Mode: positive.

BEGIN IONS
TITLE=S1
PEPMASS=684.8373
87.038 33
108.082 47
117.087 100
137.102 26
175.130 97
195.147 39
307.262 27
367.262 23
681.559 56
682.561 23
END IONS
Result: Low-mass fragments fit 108.082 C7H10N+. Retention 408 s.

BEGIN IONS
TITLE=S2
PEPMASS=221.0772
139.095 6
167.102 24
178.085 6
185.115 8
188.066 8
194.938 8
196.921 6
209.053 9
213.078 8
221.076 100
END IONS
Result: Unassigned. Retention 119 s.

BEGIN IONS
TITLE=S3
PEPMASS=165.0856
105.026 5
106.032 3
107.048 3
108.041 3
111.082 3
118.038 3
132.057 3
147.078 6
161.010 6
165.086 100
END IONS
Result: No annotation. Retention 152 s.

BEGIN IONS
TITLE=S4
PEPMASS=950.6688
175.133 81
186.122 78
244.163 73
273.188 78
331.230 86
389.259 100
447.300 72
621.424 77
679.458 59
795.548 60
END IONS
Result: Unknown. Retention 428 s.

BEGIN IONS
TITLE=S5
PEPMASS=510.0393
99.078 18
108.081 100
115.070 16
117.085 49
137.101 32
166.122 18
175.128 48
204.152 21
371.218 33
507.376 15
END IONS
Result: Low-mass fragments fit 108.081 C7H10N+. Retention 373 s.

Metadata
Organism or sample type: Homo sapiens
Instrument: maXis
Study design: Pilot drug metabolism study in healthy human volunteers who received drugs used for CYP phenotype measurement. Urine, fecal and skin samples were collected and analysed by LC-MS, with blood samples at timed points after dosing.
Sample metadata: material: skin; clinical group: healthy
Project: DrugMetabolism
Repository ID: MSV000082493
